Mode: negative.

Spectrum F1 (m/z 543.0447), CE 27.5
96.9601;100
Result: Ion formula probably C21H19O15S-. Confidence 0.58.
Assigned peaks: 96.9601 HO4S-

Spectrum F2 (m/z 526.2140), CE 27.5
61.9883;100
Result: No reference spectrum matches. Formula candidates: C21H36NO14- (73% of fragment height).

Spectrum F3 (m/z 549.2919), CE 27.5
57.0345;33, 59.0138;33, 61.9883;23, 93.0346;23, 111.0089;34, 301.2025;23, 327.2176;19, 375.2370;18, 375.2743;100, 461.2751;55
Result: Ion formula probably C26H45O12-. Confidence 0.88.
Assigned peaks: 461.2751 C23H41O9- loss of C3H4O3 | 327.2176 C18H31O5- | 301.2025 C16H29O5- | 111.0089 C5H3O3- | 93.0346 C6H5O- | 59.0138 C2H3O2- | 57.0345 C3H5O-

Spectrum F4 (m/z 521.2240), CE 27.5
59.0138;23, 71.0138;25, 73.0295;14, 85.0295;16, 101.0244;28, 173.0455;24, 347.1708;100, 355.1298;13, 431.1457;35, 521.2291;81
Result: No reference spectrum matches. No formula scored well. Fragments with one fitting formula: 101.0244 C4H5O3-, 85.0295 C4H5O2-, 73.0295 C3H5O2-, 71.0138 C3H3O2-, 59.0138 C2H3O2-.

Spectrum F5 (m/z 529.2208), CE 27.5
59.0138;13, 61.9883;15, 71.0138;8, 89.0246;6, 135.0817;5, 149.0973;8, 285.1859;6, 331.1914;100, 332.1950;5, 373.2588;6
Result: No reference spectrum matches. No formula scored well. Fragments with one fitting formula: 149.0973 C10H13O-, 135.0817 C9H11O-, 89.0246 C3H5O3-, 71.0138 C3H3O2-, 59.0138 C2H3O2-.

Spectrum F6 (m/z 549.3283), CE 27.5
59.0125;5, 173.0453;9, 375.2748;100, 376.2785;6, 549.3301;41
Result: Ion formula probably C27H49O11-. Confidence 0.59.
Assigned peaks: 549.3301 precursor | 375.2748 C20H39O6- | 173.0453 C7H9O5-

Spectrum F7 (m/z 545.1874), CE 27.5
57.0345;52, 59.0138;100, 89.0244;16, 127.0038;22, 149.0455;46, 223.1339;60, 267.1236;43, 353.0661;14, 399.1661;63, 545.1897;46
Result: Ion formula probably C24H33O14-. Confidence 0.82.
Assigned peaks: 545.1897 precursor | 399.1661 C19H27O9- | 267.1236 C14H19O5- | 223.1339 C13H19O3- | 149.0455 C5H9O5- | 127.0038 C5H3O4- | 89.0244 C3H5O3- | 59.0138 C2H3O2- | 57.0345 C3H5O-

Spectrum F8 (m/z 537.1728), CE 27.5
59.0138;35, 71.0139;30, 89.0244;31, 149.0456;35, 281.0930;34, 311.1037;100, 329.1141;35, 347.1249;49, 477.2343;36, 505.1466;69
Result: Ion formula probably C24H29N2O12-. Confidence 0.59.
Assigned peaks: 505.1466 C23H25N2O11- loss of CH4O | 347.1249 C17H19N2O6- | 329.1141 C17H17N2O5- | 311.1037 C17H15N2O4- | 281.0930 C16H13N2O3- | 149.0456 C5H9O5- | 89.0244 C3H5O3- | 71.0139 C3H3O2- | 59.0138 C2H3O2-

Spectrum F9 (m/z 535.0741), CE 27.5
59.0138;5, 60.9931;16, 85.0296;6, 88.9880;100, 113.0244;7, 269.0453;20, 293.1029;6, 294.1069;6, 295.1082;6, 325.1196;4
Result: Ion formula probably C23H19O15-. Confidence 0.78.
Assigned peaks: 269.0453 C15H9O5- | 113.0244 C5H5O3- | 88.9880 C2HO4- | 85.0296 C4H5O2- | 60.9931 CHO3- | 59.0138 C2H3O2-

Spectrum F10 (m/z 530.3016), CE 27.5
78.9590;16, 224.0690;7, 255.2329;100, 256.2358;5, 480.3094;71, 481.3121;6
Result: Likely the lipid LPC 16:0 (C24H50NO7P, [M+Cl]-). Confidence 0.85.
Assigned peaks: 255.2329 C16H31O2-

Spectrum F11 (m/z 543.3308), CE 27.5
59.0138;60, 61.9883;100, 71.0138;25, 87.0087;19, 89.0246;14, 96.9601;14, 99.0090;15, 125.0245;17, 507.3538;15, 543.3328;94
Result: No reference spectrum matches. No formula scored well. Mass differences fit HCl to 507.3538. Fragments with one fitting formula: 125.0245 C6H5O3-, 99.0090 C4H3O3-, 89.0246 C3H5O3-, 87.0087 C3H3O3-, 71.0138 C3H3O2-, 59.0138 C2H3O2-.

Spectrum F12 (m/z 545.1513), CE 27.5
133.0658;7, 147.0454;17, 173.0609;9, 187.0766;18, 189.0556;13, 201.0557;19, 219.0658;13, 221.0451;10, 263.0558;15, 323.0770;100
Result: C23H29O15-; most likely C21H26O13 as [M+CH3COO]-. No structure assigned. Confidence 0.80.
Candidates for C21H26O13 [M+CH3COO]-, with the chance of each: 0.13 O=C1CC(c2ccc(OC3OC(CO)C(O)C(O)C3O)cc2)C2(O1)C(=O)OC(C(O)CO)C2O | 0.87 none of these
Assigned peaks: 323.0770 C15H15O8- | 263.0558 C13H11O6- | 221.0451 C11H9O5- | 219.0658 C12H11O4- | 201.0557 C12H9O3- | 189.0556 C11H9O3- | 187.0766 C12H11O2- | 173.0609 C11H9O2- | 147.0454 C9H7O2- | 133.0658 C9H9O-

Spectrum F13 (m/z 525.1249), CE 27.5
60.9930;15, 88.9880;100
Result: Ion formula probably C23H25O14-. Confidence 0.58.
Assigned peaks: 88.9880 C2HO4- | 60.9930 CHO3-

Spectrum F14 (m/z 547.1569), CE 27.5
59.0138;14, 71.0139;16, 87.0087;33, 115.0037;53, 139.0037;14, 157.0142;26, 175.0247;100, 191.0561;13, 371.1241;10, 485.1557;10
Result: Ion formula probably C25H27N2O12-. Confidence 0.71.
Assigned peaks: 191.0561 C7H11O6- | 175.0247 C6H7O6- | 157.0142 C6H5O5- | 115.0037 C4H3O4- | 87.0087 C3H3O3- | 71.0139 C3H3O2- | 59.0138 C2H3O2-

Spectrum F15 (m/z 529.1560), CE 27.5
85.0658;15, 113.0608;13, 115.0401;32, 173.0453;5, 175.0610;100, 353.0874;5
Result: C23H29O14-; most likely C23H30O14 as [M-H]-. No structure assigned. Confidence 0.74.
Assigned peaks: 353.0874 C16H17O9- | 175.0610 C7H11O5- | 173.0453 C7H9O5- | 115.0401 C5H7O3- | 113.0608 C6H9O2- | 85.0658 C5H9O-

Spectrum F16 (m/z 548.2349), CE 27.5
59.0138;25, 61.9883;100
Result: Ion formula probably C24H38NO13-. Confidence 0.57.
Assigned peaks: 59.0138 C2H3O2-

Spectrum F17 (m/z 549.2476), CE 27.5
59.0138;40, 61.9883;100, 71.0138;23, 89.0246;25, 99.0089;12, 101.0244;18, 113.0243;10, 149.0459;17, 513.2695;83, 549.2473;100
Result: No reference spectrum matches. No formula scored well. Fragments with one fitting formula: 149.0459 C5H9O5-, 113.0243 C5H5O3-, 101.0244 C4H5O3-, 99.0089 C4H3O3-, 89.0246 C3H5O3-, 71.0138 C3H3O2-, 59.0138 C2H3O2-. Possible markers: 89.0246 (lactate).

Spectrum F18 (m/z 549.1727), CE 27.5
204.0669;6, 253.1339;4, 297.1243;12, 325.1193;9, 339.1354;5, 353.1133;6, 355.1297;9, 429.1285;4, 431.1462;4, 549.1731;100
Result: C25H29N2O12-; most likely C25H30N2O12 as [M-H]-. No structure assigned. Confidence 0.76.
Assigned peaks: 549.1731 precursor | 431.1462 C21H23N2O8- | 429.1285 C18H23NO11-• | 355.1297 C19H19N2O5- | 353.1133 C16H19NO8-• | 339.1354 C19H19N2O4- | 325.1193 C18H17N2O4- | 297.1243 C17H17N2O3- | 204.0669 C11H10NO3-

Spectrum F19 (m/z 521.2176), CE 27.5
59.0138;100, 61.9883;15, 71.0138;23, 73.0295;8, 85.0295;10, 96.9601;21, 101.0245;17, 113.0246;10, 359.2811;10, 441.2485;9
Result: Ion formula probably C24H38ClO10-. Confidence 0.51.
Assigned peaks: 113.0246 C5H5O3- | 101.0245 C4H5O3- | 85.0295 C4H5O2- | 73.0295 C3H5O2- | 71.0138 C3H3O2- | 59.0138 C2H3O2-

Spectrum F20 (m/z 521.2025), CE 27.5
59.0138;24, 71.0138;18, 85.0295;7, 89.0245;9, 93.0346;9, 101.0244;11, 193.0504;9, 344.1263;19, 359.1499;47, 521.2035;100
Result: Likely Isolariciresinol 9-O-glucoside, COc1cc(C2c3cc(O)c(OC)cc3CC(COC3OC(CO)C(O)C(O)C3O)C2CO)ccc1O or a close isomer (C26H34O11, [M-H]-). Confidence 0.87.
Candidates for C26H34O11 [M-H]-, with the chance of each: 0.09 Isolariciresinol 9-O-glucoside, COc1cc(C2c3cc(O)c(OC)cc3CC(COC3OC(CO)C(O)C(O)C3O)C2CO)ccc1O | 0.06 Isolariciresinol 9'-O-glucoside, COc1cc(C2c3cc(O)c(OC)cc3CC(CO)C2COC2OC(CO)C(O)C(O)C2O)ccc1O | 0.85 none of these
Assigned peaks: 521.2035 precursor | 359.1499 C20H23O6- | 344.1263 C19H20O6-• | 193.0504 C10H9O4- | 101.0244 C4H5O3- | 93.0346 C6H5O- | 89.0245 C3H5O3- | 85.0295 C4H5O2- | 71.0138 C3H3O2- | 59.0138 C2H3O2-

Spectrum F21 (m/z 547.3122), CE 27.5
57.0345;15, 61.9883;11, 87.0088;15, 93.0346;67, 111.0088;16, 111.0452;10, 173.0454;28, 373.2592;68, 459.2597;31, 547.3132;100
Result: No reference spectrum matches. Formula candidates: C27H47O11- (89% of fragment height). Under C27H47O11-: fragments: 459.2597 C23H39O9-, 373.2592 C20H37O6-, 173.0454 C7H9O5-, 111.0452 C6H7O2-, 111.0088 C5H3O3-, 93.0346 C6H5O-, 87.0088 C3H3O3-, 57.0345 C3H5O-.

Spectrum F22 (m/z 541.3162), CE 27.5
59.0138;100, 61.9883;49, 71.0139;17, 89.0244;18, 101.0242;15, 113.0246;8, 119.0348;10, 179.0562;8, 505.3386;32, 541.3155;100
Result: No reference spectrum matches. No formula scored well. Fragments with one fitting formula: 113.0246 C5H5O3-, 101.0242 C4H5O3-, 89.0244 C3H5O3-, 71.0139 C3H3O2-, 59.0138 C2H3O2-. Possible markers: 89.0244 (lactate).

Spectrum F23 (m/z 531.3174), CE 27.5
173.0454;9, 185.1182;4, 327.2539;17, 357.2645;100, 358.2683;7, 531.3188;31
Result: Ion formula probably C27H47O10-. Confidence 0.65.
Assigned peaks: 531.3188 precursor | 357.2645 C20H37O5- | 327.2539 C19H35O4- | 185.1182 C10H17O3- | 173.0454 C7H9O5-

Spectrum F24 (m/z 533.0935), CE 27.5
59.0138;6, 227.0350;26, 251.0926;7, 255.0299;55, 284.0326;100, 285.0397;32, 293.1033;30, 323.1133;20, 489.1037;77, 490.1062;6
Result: Tentatively UNII-Y21Y84KXUM, O=C(O)CC(=O)OCC1OC(Oc2c(-c3ccc(O)cc3)oc3cc(O)cc(O)c3c2=O)C(O)C(O)C1O or a related isomer (C24H22O14, [M-H]-). Class: Flavonoids. Confidence 0.51.
Candidates for C24H22O14 [M-H]-, with the chance of each: 0.35 UNII-Y21Y84KXUM, O=C(O)CC(=O)OCC1OC(Oc2c(-c3ccc(O)cc3)oc3cc(O)cc(O)c3c2=O)C(O)C(O)C1O | 0.08 O=C(O)CC(=O)OC1C(CO)OC(Oc2c(-c3ccc(O)cc3)oc3cc(O)cc(O)c3c2=O)C(O)C1O | 0.07 O=C(O)CC(=O)OC1C(O)C(CO)OC(Oc2c(-c3ccc(O)cc3)oc3cc(O)cc(O)c3c2=O)C1O | 0.50 none of these
Assigned peaks: 489.1037 C23H21O12- loss of CO2 | 284.0326 C15H8O6-• | 251.0926 C13H15O5- | 227.0350 C13H7O4- | 59.0138 C2H3O2-

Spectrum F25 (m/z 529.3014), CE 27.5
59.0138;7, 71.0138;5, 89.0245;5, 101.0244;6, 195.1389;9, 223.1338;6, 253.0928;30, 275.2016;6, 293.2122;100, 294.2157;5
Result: A weak lead: MGMG 18:3;O, C27H46O10, [M-H]-. Confidence 0.59.
Assigned peaks: 293.2122 C18H29O3- | 275.2016 C18H27O2- | 253.0928 C9H17O8- | 223.1338 C13H19O3- | 195.1389 C12H19O2- | 101.0244 C4H5O3- | 89.0245 C3H5O3- | 71.0138 C3H3O2- | 59.0138 C2H3O2-

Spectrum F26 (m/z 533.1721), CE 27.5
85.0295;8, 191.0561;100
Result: Ion formula probably C19H33O17-. Confidence 0.82.
Assigned peaks: 191.0561 C7H11O6- | 85.0295 C4H5O2-

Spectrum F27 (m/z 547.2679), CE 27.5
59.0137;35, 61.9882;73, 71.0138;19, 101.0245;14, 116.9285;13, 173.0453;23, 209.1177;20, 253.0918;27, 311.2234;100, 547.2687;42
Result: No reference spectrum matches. No formula scored well. Fragments with one fitting formula: 101.0245 C4H5O3-, 71.0138 C3H3O2-, 59.0137 C2H3O2-.

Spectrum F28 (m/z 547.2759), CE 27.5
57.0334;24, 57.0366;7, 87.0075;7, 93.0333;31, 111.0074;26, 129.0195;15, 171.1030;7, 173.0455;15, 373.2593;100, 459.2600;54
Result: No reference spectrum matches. No formula scored well. Fragments with one fitting formula: 171.1030 C9H15O3-, 129.0195 C5H5O4-.

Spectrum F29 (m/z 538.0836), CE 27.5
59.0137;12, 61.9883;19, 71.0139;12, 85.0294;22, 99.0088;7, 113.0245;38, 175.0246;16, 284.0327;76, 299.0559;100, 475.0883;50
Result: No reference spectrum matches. Formula candidates: C22H20NO15- (89% of fragment height). Under C22H20NO15-: assigned ions: 299.0559 C16H11O6-, 175.0246 C6H7O6-, 113.0245 C5H5O3-, 99.0088 C4H3O3-, 85.0294 C4H5O2-, 71.0139 C3H3O2-, 59.0137 C2H3O2-.

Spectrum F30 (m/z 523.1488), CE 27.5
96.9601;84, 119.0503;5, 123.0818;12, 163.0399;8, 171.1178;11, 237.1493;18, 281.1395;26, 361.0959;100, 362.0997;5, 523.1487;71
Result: Ion formula probably C21H31O13S-. Confidence 0.57.
Assigned peaks: 523.1487 precursor | 361.0959 C15H21O8S- | 281.1395 C15H21O5- | 237.1493 C14H21O3- | 171.1178 C13H15- | 163.0399 C9H7O3- | 123.0818 C8H11O- | 119.0503 C8H7O- | 96.9601 HO4S-

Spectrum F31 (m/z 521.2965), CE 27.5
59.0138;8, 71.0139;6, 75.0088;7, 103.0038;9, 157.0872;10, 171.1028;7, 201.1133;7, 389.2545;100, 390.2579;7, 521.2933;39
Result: C25H45O11-; most likely C25H46O11 as [M-H]-. No structure assigned. Confidence 0.85.
Assigned peaks: 521.2933 precursor | 389.2545 C20H37O7- | 201.1133 C10H17O4- | 171.1028 C9H15O3- | 157.0872 C8H13O3- | 103.0038 C3H3O4- | 75.0088 C2H3O3- | 71.0139 C3H3O2- | 59.0138 C2H3O2-

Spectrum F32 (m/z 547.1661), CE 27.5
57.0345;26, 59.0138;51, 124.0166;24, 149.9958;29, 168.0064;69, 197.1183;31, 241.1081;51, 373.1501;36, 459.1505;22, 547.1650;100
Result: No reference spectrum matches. Formula candidates: C28H27N4O6S- (100% of fragment height). Fragments with one fitting formula: 59.0138 C2H3O2-, 57.0345 C3H5O-.

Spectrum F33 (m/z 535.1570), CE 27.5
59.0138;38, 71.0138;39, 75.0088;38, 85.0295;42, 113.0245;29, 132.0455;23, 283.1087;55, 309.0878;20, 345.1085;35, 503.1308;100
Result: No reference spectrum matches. Formula candidates: C24H27N2O12- (91% of fragment height). Top candidate: [M-H]- of C24H28N2O12. Under C24H27N2O12-: peaks explained: 503.1308 C23H23N2O11-, 309.0878 C17H13N2O4-, 283.1087 C16H15N2O3-, 132.0455 C8H6NO-, 113.0245 C5H5O3-, 85.0295 C4H5O2-, 75.0088 C2H3O3-, 71.0138 C3H3O2-, 59.0138 C2H3O2-. Mass differences fit CH4O to 503.1308.

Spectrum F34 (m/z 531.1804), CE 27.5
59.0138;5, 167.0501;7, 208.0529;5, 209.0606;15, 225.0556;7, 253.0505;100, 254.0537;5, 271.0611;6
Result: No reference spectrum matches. Formula candidates: C26H31N2O8S- (92% of fragment height). Fragments with one fitting formula: 59.0138 C2H3O2-.

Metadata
Organism listed for the study: Biancaea decapetala
Acquired on: Q Exactive
Dataset: Reference metabolome of Biancaea decapetala, several tissues, redundant spectra removed
